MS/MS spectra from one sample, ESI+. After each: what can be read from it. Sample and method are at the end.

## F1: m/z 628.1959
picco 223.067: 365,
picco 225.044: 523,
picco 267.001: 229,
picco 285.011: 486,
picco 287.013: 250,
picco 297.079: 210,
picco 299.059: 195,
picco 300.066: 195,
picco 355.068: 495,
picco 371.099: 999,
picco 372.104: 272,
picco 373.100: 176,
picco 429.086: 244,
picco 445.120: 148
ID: Reads as siloxane background ion. Retention 676 s.

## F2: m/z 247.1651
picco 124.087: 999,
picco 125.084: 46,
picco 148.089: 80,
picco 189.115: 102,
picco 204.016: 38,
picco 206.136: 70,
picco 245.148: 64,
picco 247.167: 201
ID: The ion is C12H19N6+. A better scan would help confirm this. Retention 877 s.
Annotated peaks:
- 124.087: C6H10N3+
- 247.167: C12H19N6+ precursor

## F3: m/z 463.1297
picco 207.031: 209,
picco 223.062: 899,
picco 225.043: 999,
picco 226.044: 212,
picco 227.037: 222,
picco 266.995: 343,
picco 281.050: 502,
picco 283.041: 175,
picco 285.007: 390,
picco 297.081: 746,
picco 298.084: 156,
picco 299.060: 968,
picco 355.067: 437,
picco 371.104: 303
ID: No formula scored well. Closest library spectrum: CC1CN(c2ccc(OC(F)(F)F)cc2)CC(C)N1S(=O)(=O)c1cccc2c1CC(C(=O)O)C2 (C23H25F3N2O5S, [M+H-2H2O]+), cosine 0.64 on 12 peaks; too weak to name it. Retention 553 s.

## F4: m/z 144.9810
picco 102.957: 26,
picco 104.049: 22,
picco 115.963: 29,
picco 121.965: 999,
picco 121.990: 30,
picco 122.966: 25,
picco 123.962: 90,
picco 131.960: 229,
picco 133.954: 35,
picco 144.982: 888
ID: Reads as inorganic or metal-containing ion. Retention 836 s.

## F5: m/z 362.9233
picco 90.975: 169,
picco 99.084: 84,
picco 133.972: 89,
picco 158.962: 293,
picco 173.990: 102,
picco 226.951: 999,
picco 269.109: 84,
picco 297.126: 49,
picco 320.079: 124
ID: Reads as inorganic or metal-containing ion. Retention 872 s.

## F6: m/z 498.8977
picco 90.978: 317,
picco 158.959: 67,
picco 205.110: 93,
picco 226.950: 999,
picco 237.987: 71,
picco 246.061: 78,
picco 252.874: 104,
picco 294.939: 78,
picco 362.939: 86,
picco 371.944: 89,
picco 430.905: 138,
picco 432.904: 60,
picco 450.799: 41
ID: Reads as inorganic or metal-containing ion. Retention 874 s.

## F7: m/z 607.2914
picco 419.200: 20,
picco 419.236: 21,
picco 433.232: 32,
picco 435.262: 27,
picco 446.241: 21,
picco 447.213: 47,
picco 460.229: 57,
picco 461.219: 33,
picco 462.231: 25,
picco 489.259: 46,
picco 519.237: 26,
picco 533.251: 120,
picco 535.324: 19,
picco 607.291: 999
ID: Likely formula C36H38N4O5 ([M+H]+, ion C36H39N4O5+). Likely class: Tetrapyrroles and derivatives. A better scan would help confirm this. Retention 617 s.
Annotated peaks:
- 419.200: C30H27O2+
- 419.236: C31H31O+
- 433.232: C28H33O4+
- 446.241: C27H32N3O3+
- 460.229: C32H30NO2+
- 519.237: C32H31N4O3+
- 533.251: C33H33N4O3+
- 607.291: C36H39N4O5+ precursor

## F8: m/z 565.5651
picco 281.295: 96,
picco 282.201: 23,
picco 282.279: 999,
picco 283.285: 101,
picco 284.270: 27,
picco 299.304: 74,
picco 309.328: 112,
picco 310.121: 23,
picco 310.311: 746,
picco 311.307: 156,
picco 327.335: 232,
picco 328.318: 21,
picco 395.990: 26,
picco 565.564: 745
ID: [M+H]+ of C36H72N2O2; probably N-[2-(hexadecanoylamino)ethyl]octadecanamide, CCCCCCCCCCCCCCCCCC(=O)NCCNC(=O)CCCCCCCCCCCCCCC or a near isomer. Likely class: Fatty Acyls. Retention 788 s.
Structure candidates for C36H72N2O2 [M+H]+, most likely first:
- N-[2-(hexadecanoylamino)ethyl]octadecanamide, CCCCCCCCCCCCCCCCCC(=O)NCCNC(=O)CCCCCCCCCCCCCCC 73%
- none of these 27%
Annotated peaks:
- 281.295: C18H37N2+
- 282.279: C18H36NO+
- 299.304: C18H39N2O+
- 310.311: C20H40NO+
- 311.307: C19H39N2O+
- 327.335: C20H43N2O+
- 565.564: C36H73N2O2+ precursor

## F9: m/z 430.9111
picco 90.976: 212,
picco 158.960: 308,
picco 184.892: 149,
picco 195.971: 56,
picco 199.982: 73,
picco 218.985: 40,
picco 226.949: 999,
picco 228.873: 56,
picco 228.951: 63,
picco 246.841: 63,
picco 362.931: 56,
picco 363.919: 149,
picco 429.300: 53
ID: Reads as inorganic or metal-containing ion. Retention 873 s.

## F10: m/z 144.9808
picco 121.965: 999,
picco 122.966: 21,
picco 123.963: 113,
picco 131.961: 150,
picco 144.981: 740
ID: Reads as inorganic or metal-containing ion. Retention 875 s.

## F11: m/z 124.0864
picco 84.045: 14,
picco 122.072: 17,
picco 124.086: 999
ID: The ion is C6H10N3+. A better scan would help confirm this. Retention 784 s.

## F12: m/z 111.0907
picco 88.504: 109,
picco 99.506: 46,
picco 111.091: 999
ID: Best ion formula, uncertain: C6H11N2+. A better scan would help confirm this. Retention 876 s.

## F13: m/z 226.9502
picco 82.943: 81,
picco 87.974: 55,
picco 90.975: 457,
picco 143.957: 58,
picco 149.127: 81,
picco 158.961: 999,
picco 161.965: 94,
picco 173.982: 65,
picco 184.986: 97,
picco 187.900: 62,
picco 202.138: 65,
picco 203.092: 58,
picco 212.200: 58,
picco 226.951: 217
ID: Reads as inorganic or metal-containing ion. Retention 869 s.

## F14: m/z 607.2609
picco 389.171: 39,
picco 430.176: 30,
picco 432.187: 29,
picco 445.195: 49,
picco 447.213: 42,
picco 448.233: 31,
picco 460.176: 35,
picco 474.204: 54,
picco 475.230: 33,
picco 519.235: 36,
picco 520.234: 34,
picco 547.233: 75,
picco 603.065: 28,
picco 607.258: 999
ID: Best ion formula, uncertain: C35H35N4O6+. A better scan would help confirm this. Retention 537 s.
Annotated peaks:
- 445.195: C28H29O5+
- 475.230: C27H31N4O4+
- 519.235: C32H31N4O3+
- 547.233: C33H31N4O4+
- 607.258: C35H35N4O6+ precursor

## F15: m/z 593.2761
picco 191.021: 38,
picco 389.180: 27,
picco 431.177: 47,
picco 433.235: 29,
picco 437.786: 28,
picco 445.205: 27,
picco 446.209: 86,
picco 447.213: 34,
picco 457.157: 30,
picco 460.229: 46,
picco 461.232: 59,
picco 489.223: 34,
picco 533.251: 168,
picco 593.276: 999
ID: Best ion formula, uncertain: C35H37N4O5+. Retention 600 s.
Annotated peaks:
- 389.180: C19H25N4O5+
- 460.229: C32H30NO2+
- 461.232: C30H29N4O+
- 533.251: C33H33N4O3+
- 593.276: C35H37N4O5+ precursor

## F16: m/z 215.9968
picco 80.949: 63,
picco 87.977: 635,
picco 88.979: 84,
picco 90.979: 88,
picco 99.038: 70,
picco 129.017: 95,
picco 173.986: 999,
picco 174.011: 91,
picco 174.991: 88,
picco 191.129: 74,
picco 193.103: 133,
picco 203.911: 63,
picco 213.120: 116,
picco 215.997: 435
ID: Reads as inorganic or metal-containing ion. A better scan would help confirm this. Retention 855 s.

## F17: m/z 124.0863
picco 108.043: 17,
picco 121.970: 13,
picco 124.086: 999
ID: Best ion formula, uncertain: C6H10N3+. A better scan would help confirm this. Retention 832 s.

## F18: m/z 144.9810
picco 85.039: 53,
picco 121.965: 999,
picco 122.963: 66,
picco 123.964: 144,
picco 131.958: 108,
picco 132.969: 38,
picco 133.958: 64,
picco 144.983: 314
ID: Best ion formula, uncertain: C2H7ClO3P+. A better scan would help confirm this. Much of the strong signal is not assigned to this ion. Retention 700 s.

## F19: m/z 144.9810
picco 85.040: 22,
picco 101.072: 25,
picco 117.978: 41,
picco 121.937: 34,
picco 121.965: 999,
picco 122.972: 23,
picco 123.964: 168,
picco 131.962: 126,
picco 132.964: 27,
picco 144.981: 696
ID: Reads as inorganic or metal-containing ion. Retention 782 s.

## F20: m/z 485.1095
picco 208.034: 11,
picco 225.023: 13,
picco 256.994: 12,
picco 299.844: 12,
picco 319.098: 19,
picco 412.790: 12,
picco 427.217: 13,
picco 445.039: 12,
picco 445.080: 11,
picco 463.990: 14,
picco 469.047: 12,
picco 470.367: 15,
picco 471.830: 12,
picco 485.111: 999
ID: The ion is C23H21F3N2NaO3S+. Another ion of the same compound would help confirm this. Retention 552 s.

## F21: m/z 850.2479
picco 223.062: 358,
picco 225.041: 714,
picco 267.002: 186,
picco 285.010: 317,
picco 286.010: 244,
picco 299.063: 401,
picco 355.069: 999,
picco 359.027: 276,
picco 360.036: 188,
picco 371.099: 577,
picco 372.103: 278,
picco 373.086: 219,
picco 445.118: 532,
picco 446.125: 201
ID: Reads as siloxane background ion. A better scan would help confirm this. Retention 802 s.

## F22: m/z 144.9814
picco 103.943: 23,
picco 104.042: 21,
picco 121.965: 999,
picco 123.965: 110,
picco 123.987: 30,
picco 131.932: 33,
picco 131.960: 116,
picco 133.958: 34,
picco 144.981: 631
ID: Reads as inorganic or metal-containing ion. Retention 813 s.

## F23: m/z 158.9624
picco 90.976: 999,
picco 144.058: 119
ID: Reads as salt cluster ion (C2H2O4Na3+). A better scan would help confirm this. Retention 869 s.

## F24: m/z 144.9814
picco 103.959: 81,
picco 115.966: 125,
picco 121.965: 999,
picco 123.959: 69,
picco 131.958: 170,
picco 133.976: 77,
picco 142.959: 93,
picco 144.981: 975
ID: Reads as inorganic or metal-containing ion. Retention 673 s.

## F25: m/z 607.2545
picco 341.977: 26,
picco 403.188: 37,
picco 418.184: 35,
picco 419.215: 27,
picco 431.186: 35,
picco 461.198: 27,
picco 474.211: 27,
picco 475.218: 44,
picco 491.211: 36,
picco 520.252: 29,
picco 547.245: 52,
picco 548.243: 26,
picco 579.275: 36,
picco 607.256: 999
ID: Best ion formula, uncertain: C35H35N4O6+. A better scan would help confirm this. Retention 537 s.
Annotated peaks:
- 475.218: C28H31N2O5+
- 491.211: C30H27N4O3+
- 607.256: C35H35N4O6+ precursor

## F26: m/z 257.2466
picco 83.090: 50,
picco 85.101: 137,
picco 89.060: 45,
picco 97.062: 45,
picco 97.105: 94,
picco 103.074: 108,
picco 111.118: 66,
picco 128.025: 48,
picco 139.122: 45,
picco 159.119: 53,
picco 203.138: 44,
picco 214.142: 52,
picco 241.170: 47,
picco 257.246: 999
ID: Best ion formula, uncertain: C16H33O2+. Retention 607 s.

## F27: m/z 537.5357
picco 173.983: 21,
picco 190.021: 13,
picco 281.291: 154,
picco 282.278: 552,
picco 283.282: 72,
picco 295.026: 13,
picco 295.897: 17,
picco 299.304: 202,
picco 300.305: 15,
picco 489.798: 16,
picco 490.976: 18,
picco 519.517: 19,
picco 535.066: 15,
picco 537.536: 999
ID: Tentatively N-[2-(hexadecanoylamino)ethyl]hexadecanamide, CCCCCCCCCCCCCCCC(=O)NCCNC(=O)CCCCCCCCCCCCCCC or a related isomer (C34H68N2O2, [M+H]+). Likely class: Fatty Acyls. A better scan would help confirm this. Retention 856 s.
Structure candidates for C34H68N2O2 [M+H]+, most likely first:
- N-[2-(hexadecanoylamino)ethyl]hexadecanamide, CCCCCCCCCCCCCCCC(=O)NCCNC(=O)CCCCCCCCCCCCCCC 59%
- none of these 41%
Annotated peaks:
- 282.278: C18H36NO+
- 299.304: C18H39N2O+
- 537.536: C34H69N2O2+ precursor

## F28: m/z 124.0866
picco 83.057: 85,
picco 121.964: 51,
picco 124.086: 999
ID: Best ion formula, uncertain: C6H10N3+. A better scan would help confirm this. Retention 722 s.

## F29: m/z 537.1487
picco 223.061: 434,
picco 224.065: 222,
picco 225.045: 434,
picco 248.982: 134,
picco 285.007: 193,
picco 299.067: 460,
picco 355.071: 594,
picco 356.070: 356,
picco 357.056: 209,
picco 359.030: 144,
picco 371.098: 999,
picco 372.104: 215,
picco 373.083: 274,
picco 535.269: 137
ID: Reads as siloxane background ion. Retention 620 s.

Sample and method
Source: Citrus sinensis
MS platform: maXis 4G
Study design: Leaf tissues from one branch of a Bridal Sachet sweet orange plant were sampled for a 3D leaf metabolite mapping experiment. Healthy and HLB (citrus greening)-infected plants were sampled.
Extract: ethanol (100%)
Material: leaf
Title: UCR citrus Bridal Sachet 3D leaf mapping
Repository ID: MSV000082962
